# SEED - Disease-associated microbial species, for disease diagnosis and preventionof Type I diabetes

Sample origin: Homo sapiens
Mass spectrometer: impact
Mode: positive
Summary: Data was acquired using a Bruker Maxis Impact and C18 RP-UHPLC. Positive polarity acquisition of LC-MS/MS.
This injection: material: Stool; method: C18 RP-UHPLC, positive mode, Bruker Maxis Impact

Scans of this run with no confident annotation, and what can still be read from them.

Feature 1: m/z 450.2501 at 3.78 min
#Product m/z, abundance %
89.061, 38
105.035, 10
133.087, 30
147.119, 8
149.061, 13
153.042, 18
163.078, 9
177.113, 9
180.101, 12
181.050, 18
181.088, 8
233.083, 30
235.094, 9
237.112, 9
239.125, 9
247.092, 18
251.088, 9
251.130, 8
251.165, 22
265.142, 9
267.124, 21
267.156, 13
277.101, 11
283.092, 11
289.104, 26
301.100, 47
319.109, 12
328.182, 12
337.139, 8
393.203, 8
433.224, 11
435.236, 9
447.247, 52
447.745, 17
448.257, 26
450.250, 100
Losses from the precursor: NH3 to 433.224. Small ions: 89.061 C4H9O2+. No confident formula. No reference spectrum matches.

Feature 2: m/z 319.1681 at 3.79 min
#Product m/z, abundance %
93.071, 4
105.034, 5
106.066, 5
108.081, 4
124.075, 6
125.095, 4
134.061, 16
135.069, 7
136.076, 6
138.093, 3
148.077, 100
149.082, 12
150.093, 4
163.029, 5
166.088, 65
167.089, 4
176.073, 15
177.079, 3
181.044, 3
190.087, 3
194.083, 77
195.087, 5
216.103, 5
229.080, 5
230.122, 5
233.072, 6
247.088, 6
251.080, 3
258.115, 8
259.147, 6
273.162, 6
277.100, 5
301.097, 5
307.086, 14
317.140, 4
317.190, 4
Ion formula probably C17H23N2O4+. This scan alone may not settle the call. Some main peaks are unassigned, so the spectrum may be mixed.

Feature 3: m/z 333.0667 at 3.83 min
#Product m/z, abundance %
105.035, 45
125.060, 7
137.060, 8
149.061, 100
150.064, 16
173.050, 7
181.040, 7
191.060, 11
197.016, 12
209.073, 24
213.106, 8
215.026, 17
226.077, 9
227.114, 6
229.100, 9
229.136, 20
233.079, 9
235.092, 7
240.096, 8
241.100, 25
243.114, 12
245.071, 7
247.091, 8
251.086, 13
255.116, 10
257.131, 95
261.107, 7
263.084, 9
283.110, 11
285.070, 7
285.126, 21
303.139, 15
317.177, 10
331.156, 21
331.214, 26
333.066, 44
Ion formula probably C12H14N4NaO4S+. This scan alone may not settle the call.

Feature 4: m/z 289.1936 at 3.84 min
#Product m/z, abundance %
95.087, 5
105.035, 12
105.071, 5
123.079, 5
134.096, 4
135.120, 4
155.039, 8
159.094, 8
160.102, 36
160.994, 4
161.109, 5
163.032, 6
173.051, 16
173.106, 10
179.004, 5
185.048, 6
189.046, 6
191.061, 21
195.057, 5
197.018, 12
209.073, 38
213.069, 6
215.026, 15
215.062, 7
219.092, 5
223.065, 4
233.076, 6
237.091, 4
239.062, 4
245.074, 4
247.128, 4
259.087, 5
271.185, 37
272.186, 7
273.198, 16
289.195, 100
Losses from the precursor: H2O to 271.185. Small ions: 95.087 C7H11+. No confident formula. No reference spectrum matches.

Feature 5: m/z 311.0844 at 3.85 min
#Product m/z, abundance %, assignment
92.051, 22, 
93.056, 2, 
108.046, 40, 
109.049, 2, 
110.061, 3, 
120.057, 2, 
124.052, 1, 
125.060, 4, 
126.067, 1, 
127.051, 4, C5H7N2O2+
141.055, 4, 
149.061, 1, 
154.063, 11, 
155.070, 8, C8H11O3+
156.013, 42, 
156.079, 100, 
157.016, 3, 
157.081, 5, 
158.010, 2, 
173.060, 8, 
191.061, 2, 
209.072, 3, 
218.025, 8, 
230.083, 5, 
245.106, 12, 
246.108, 1, 
311.085, 17, 
Tentatively Sulfadimethoxine, COc1cc(NS(=O)(=O)c2ccc(N)cc2)nc(OC)n1 or a related isomer (C12H14N4O4S, [M+H]+). Another ion of the same compound would help confirm this.

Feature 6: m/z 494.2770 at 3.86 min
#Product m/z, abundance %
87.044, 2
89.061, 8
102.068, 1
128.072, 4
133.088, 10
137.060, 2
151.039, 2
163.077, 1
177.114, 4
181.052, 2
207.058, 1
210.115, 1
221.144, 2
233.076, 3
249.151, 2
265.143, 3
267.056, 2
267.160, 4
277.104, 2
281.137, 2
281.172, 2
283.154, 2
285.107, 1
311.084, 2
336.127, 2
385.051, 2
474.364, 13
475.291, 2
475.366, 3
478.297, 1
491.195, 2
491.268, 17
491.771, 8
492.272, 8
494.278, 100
Small ions: 128.072 C6H10NO2+, 89.061 C4H9O2+, 87.044 C4H7O2+. No confident formula. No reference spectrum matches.

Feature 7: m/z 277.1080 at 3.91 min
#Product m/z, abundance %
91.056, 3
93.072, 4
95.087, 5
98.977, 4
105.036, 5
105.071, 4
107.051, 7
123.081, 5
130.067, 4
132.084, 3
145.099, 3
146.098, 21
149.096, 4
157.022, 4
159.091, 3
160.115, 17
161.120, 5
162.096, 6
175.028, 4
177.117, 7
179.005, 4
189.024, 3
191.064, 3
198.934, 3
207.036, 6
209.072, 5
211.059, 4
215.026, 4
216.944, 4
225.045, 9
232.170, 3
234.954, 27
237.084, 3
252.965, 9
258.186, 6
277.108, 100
Reads as inorganic or metal-containing ion. This scan alone may not settle the call.

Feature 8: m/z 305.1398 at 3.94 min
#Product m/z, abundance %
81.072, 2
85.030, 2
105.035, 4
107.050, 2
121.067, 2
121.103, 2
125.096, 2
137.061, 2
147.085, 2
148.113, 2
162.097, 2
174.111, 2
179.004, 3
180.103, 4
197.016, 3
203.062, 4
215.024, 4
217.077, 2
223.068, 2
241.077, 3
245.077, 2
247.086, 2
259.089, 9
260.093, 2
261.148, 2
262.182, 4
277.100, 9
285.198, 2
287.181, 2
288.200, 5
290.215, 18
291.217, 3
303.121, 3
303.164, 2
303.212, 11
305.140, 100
Losses from the precursor: CO2 to 261.148. Small ions: 85.030 C4H5O2+, 81.072 C6H9+. No confident formula. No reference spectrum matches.
